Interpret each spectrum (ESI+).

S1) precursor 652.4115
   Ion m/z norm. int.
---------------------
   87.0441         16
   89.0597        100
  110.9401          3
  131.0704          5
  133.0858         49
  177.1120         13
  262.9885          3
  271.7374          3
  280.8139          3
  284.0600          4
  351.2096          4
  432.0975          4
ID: [M+NH4]+ of C28H58O15, probably HO-PEG14-OH, OCCOCCOCCOCCOCCOCCOCCOCCOCCOCCOCCOCCOCCOCCO. Likely class: Organooxygen compounds. Retention time: 3.1 min.
Ranked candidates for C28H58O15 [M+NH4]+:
  HO-PEG14-OH, OCCOCCOCCOCCOCCOCCOCCOCCOCCOCCOCCOCCOCCOCCO: 85%
  other: 15%
Annotated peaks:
  87.0441 C4H7O2+
  89.0597 C4H9O2+ from *CCOCCO
  131.0704 C6H11O3+
  133.0858 C6H13O3+ from *CCOCCOCCO
  177.1120 C8H17O4+ from *CCOCCOCCOCCO

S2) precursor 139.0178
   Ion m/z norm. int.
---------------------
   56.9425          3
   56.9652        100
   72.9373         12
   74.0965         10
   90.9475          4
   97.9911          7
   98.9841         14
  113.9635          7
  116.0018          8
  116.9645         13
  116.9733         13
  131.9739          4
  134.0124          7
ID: Likely inorganic or metal-containing ion. Retention time: 3.2 min.

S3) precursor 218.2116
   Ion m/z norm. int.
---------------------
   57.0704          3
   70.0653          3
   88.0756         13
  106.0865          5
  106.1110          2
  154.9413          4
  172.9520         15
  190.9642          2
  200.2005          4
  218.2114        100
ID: The ion is C12H28NO2+. Likely class: Fatty Acyls. Retention time: 3.4 min.
Annotated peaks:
  57.0704 C4H9+
  200.2005 C12H26NO+
  218.2114 C12H28NO2+ precursor

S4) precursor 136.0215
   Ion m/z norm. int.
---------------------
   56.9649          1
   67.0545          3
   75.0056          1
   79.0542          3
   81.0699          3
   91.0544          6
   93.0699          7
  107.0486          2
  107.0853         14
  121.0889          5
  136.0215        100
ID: Best ion formula, uncertain: C7H6NS+. Retention time: 3.5 min.

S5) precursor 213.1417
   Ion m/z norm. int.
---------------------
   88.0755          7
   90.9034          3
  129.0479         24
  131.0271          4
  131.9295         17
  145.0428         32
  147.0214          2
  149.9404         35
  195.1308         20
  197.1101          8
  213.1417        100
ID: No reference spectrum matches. No formula scored well. Neutral losses: H2O to 195.1308. Retention time: 3.6 min.

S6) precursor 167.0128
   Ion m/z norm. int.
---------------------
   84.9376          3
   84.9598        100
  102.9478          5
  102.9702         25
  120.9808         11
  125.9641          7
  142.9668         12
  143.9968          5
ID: Likely inorganic or metal-containing ion. Retention time: 3.1 min.

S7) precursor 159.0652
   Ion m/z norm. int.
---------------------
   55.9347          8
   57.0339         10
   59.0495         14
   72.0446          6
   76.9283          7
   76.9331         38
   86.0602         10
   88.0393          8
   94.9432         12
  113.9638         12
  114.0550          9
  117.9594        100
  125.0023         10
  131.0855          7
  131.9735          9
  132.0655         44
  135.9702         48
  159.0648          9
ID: Best ion formula, uncertain: C7H11O4+. A better scan would help confirm this. Some main peaks are unassigned, so the spectrum may be mixed. Retention time: 3.4 min.

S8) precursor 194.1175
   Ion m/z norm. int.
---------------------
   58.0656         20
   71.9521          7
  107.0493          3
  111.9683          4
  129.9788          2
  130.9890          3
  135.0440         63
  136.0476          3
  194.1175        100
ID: Tentatively (4-carboxyphenyl)methyl-trimethylazanium, C[N+](C)(C)Cc1ccc(C(=O)O)cc1 or a related isomer (C11H16NO2, [M]+). Retention time: 3.2 min.
Ranked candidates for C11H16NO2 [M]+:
  (4-carboxyphenyl)methyl-trimethylazanium, C[N+](C)(C)Cc1ccc(C(=O)O)cc1: 41%
  (3-carboxyphenyl)methyl-trimethylazanium, C[N+](C)(C)Cc1cccc(C(=O)O)c1: 6%
  other: 53%
Annotated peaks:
  58.0656 C3H8N+
  107.0493 C7H7O+
  135.0440 C8H7O2+
  194.1175 C11H16NO2+ precursor

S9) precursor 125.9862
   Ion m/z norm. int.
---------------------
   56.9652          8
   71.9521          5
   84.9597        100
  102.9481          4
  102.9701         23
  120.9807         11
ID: Reads as calcium adduct ion (CaC3H4NO2+). Retention time: 3.2 min.

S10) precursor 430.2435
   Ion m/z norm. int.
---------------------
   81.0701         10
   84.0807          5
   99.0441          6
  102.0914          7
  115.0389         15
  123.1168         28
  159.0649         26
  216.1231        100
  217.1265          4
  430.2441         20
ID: [M+H]+ of C21H35NO8, probably COC(=O)CCC(=O)OCCN1C(C)(C)CC(OC(=O)CCC(=O)OC)CC1(C)C. Likely class: Carboxylic acids and derivatives. Retention time: 3.1 min.
Ranked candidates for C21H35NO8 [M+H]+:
  COC(=O)CCC(=O)OCCN1C(C)(C)CC(OC(=O)CCC(=O)OC)CC1(C)C: 78%
  other: 22%
Annotated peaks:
  81.0701 C6H9+
  84.0807 C5H10N+ tetrahydropyridinium (piperidine type)
  99.0441 C5H7O2+
  102.0914 C5H12NO+
  115.0389 C5H7O3+ from *C(=O)CCC(=O)OC
  123.1168 C9H15+
  159.0649 C7H11O4+ from *CCOC(=O)CCC(=O)OC
  216.1231 C10H18NO4+
  430.2441 C21H36NO8+ precursor

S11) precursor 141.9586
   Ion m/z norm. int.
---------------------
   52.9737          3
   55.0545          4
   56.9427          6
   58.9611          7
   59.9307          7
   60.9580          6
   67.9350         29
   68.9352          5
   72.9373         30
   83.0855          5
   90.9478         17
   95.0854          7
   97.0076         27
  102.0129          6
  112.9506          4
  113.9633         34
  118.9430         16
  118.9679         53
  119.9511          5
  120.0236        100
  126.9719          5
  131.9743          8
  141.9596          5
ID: Likely inorganic or metal-containing ion. Retention time: 3.2 min.

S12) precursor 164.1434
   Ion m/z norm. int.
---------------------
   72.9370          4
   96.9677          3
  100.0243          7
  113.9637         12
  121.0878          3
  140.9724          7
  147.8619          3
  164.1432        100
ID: Best ion formula, uncertain: C11H18N+. A better scan would help confirm this. Retention time: 3.3 min.

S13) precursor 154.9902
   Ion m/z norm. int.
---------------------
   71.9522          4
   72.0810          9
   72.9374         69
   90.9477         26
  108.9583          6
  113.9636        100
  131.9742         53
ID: Likely inorganic or metal-containing ion. Retention time: 3.4 min.

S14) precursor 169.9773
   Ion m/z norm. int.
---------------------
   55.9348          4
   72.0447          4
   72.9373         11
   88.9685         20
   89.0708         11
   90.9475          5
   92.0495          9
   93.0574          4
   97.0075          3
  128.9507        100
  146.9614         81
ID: Likely inorganic or metal-containing ion. Retention time: 3.3 min.

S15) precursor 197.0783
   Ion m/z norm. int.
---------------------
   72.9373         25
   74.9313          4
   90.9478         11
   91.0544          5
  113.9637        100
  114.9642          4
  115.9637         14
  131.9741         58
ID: Likely inorganic or metal-containing ion. Retention time: 3.4 min.

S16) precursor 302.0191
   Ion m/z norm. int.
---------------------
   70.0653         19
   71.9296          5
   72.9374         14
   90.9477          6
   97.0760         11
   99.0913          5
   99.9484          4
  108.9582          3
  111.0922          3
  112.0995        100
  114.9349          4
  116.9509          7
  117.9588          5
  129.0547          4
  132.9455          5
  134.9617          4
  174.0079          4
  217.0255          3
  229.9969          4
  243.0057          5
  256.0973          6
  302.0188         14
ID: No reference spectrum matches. No formula scored well. Low-mass fragments fit 97.0760 C5H9N2+, 70.0653 C4H8N+. Often a marker: 70.0653 (proline immonium); isomers are possible. Retention time: 3.1 min.

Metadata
Source: Rattus norvegicus
MS platform: Q Exactive
Preparation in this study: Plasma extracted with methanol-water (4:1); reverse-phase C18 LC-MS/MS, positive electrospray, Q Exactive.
Sample metadata: treatment: prebiotic diet; latitude and longitude as deposited: 40.10 N, 102.50 W; material: blood plasma; method: C18 reverse phase, positive mode, Q Exactive; strain: Sprague-Dawley; extract: methanol-water (4:1); light cycle: normal light-dark; time: day 60
Dataset: ONR Primary - Rat - plasma
